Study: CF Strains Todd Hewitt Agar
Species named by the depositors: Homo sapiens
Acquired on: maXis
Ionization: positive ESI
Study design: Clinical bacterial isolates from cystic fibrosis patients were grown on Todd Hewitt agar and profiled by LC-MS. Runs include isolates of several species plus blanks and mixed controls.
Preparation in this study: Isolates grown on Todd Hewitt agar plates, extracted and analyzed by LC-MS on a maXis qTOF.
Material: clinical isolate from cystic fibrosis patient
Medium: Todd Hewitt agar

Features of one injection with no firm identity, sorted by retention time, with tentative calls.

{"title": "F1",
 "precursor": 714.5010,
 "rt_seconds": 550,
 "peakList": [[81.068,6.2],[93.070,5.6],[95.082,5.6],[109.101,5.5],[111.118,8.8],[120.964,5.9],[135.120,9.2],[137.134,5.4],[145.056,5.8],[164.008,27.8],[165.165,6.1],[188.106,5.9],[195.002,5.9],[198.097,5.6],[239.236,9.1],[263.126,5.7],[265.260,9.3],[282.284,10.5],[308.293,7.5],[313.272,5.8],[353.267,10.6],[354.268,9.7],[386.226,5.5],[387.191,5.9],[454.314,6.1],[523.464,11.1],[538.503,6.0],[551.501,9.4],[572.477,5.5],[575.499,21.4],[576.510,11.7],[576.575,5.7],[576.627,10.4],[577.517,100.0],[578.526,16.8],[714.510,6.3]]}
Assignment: Formula candidates: C37H74NNaO8P+, score 0.18. Low-mass fragments fit 109.101 C8H13+, 93.070 C7H9+.

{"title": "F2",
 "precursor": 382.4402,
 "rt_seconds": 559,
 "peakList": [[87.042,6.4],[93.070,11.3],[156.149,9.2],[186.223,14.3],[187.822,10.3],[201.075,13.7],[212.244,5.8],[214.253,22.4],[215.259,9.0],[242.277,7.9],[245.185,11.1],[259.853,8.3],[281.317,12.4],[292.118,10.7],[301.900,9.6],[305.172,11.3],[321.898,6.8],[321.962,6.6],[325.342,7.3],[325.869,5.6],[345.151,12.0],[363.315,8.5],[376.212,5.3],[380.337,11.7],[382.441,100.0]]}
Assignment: Ion formula probably C26H56N+.

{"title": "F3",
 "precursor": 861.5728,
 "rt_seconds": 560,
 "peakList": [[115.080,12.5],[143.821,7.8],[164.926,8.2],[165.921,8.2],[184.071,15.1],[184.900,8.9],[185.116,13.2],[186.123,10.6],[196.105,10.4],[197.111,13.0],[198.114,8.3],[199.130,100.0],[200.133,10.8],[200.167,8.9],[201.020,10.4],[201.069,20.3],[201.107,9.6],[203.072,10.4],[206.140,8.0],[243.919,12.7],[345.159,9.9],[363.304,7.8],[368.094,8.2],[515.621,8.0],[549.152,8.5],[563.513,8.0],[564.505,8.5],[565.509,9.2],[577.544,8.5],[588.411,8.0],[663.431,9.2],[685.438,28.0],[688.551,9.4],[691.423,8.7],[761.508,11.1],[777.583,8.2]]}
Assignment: Ion formula probably C48H82N2O9P+.

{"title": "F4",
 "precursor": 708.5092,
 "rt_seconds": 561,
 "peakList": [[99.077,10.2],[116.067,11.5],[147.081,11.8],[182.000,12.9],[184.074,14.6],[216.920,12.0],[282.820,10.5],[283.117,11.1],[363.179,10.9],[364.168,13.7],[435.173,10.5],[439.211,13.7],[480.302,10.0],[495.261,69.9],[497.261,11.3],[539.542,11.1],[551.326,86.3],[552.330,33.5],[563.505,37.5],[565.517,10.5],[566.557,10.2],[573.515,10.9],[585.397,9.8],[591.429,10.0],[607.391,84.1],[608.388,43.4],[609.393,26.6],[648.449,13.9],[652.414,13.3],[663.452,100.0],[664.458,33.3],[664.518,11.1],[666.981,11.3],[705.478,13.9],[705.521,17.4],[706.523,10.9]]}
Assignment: Losses from the precursor: CO2 to 664.518, C2H7N to 663.452.

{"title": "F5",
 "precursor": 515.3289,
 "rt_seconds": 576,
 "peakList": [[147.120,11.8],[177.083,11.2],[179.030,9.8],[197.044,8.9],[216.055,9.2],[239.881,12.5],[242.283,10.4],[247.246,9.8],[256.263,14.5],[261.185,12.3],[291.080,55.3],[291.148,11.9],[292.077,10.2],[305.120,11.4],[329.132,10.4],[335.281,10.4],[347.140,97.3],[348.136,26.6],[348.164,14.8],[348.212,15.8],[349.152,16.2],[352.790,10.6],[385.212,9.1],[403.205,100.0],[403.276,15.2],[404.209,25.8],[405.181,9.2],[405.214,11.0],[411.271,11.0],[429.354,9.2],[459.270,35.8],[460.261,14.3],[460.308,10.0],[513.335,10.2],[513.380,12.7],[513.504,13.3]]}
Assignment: Ion formula probably C31H48O4P+.

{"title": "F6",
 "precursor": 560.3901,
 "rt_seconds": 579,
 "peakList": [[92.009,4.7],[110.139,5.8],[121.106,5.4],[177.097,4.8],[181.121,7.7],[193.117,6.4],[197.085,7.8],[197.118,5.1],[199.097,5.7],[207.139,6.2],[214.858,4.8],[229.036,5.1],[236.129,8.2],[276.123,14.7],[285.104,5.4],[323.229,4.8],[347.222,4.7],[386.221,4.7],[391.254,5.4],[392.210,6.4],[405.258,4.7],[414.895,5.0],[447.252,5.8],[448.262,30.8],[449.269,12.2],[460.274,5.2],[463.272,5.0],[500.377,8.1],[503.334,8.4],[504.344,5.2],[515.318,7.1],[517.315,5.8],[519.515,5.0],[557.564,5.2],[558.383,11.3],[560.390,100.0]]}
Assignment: Ion formula probably C31H55NNaO6+. A better scan would help confirm this.

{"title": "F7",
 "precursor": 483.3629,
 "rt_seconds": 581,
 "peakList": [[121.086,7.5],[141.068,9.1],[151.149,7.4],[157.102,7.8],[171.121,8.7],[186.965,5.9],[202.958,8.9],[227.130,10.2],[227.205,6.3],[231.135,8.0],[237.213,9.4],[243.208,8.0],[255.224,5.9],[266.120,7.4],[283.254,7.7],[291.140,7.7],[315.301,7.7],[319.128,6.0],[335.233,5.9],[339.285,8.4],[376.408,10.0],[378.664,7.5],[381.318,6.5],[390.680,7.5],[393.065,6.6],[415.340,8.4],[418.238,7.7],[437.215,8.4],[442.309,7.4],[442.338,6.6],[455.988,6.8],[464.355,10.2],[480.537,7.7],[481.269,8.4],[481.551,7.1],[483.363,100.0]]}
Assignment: Ion formula probably C26H52NaO6+. This ion alone may not settle the call.

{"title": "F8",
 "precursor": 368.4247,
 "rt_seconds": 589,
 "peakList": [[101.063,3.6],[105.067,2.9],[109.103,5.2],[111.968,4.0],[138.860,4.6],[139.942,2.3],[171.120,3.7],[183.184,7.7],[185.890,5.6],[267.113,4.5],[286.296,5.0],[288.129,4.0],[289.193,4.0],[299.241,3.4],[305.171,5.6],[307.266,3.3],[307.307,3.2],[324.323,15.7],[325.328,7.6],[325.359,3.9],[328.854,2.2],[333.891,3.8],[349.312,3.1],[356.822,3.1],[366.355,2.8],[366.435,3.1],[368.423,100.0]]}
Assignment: Ion formula probably C25H54N+.

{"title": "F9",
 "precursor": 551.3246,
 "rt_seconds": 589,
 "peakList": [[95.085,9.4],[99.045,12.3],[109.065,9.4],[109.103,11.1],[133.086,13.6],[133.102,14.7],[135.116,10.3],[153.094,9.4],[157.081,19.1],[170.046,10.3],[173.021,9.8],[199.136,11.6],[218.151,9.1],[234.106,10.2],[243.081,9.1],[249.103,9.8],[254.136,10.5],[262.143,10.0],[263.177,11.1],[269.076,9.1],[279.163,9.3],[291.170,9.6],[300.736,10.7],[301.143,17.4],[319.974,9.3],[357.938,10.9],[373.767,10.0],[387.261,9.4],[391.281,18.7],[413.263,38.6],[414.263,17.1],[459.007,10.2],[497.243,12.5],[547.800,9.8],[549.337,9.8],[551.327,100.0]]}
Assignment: Low-mass fragments fit 135.116 C10H15+, 133.102 C10H13+, 99.045 C5H7O2+.

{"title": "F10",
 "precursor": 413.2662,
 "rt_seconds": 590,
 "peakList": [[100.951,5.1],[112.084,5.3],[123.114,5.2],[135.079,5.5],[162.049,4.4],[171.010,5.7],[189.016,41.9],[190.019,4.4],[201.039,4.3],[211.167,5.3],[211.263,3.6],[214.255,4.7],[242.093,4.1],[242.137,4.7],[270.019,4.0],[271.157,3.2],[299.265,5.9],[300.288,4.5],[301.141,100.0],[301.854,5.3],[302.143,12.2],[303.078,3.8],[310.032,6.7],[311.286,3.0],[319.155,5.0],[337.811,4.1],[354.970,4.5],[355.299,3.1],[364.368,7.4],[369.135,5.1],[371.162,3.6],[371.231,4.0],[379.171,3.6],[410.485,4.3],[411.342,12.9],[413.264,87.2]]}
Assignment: [M+Na]+ of C24H38O4; a weak lead is Dioctyl Phthalate, CCCCCCCCOC(=O)c1ccccc1C(=O)OCCCCCCCC or something close to it. Likely class: Benzene and substituted derivatives.
Candidates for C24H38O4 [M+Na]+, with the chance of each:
  Dioctyl Phthalate, CCCCCCCCOC(=O)c1ccccc1C(=O)OCCCCCCCC, p=0.34
  Diisooctyl phthalate, CC(C)CCCCCOC(=O)c1ccccc1C(=O)OCCCCCC(C)C, p=0.13
  2-O-(2-ethylhexyl) 1-O-octyl benzene-1,2-dicarboxylate, CCCCCCCCOC(=O)c1ccccc1C(=O)OCC(CC)CCCC, p=0.06
  CCCCCCC(C)OC(=O)c1ccccc1C(=O)OC(C)CCCCCC, p=0.04
  other, p=0.43

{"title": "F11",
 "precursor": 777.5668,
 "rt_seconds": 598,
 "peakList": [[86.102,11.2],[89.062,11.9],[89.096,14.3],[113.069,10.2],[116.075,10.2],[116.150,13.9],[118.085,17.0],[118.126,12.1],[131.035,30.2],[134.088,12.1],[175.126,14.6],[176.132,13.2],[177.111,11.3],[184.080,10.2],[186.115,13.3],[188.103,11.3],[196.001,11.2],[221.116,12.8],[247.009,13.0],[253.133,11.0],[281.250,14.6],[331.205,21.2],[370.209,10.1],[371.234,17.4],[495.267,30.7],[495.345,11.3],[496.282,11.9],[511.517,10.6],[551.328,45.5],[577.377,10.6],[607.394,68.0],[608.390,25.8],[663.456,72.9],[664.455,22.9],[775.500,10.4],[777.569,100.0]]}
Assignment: Low-mass fragments fit 118.085 C5H12NO2+, 89.096 C5H13O+.

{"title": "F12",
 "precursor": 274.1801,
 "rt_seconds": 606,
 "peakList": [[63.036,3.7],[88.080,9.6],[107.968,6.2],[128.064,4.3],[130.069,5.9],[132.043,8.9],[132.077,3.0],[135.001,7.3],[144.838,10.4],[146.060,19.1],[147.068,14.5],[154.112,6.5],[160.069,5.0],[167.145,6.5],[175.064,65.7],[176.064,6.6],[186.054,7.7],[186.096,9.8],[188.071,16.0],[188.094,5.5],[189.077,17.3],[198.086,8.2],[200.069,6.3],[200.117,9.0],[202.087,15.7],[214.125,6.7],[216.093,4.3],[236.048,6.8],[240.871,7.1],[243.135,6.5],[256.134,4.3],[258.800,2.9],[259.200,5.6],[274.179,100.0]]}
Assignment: Likely formula C17H23NO2 ([M+H]+, ion C17H24NO2+).

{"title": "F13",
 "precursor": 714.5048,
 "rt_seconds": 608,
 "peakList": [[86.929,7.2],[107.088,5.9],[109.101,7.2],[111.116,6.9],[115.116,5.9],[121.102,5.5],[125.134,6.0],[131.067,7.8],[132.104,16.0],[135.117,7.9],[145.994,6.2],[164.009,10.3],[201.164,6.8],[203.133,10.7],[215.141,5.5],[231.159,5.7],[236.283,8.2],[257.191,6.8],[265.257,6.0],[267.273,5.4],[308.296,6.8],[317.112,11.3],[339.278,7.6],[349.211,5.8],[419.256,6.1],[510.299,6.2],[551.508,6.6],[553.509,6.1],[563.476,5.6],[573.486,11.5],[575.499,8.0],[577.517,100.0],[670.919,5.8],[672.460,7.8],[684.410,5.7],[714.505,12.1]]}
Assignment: Tentatively the lipid PE 34:3 (C39H72NO8P, [M+H]+).

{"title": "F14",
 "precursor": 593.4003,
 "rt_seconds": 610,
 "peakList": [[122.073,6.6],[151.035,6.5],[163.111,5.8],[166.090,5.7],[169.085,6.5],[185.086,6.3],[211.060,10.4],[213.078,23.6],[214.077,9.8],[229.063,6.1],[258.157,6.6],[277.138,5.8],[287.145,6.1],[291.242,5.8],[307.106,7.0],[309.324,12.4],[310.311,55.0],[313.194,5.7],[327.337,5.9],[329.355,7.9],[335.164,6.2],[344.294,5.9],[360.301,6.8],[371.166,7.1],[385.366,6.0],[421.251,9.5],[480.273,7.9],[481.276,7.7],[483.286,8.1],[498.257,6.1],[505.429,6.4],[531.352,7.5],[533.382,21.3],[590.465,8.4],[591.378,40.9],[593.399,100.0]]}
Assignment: Ion formula probably C32H58NaO8+. A better scan would help confirm this.

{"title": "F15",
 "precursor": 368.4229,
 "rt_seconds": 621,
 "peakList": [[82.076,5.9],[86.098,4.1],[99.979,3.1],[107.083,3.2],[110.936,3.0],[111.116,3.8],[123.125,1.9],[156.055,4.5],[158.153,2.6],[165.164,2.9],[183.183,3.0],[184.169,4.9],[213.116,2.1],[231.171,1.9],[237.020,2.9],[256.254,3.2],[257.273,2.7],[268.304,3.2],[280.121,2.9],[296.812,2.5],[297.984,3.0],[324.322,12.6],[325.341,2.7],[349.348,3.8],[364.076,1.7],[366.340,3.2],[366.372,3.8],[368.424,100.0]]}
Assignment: Ion formula probably C25H54N+. A better scan would help confirm this.

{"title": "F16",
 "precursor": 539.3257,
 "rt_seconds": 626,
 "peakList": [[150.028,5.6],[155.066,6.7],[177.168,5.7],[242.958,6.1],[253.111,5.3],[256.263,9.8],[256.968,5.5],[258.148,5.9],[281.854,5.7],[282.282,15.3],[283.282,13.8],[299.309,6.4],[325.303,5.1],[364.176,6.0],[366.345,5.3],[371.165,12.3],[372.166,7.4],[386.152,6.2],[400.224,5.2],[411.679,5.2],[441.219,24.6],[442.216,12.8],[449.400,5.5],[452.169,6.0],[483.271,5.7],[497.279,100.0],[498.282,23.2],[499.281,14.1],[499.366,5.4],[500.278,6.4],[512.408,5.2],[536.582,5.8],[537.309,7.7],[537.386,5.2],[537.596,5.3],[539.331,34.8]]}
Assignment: The ion is C31H49NaO4P+. This ion alone may not settle the call.
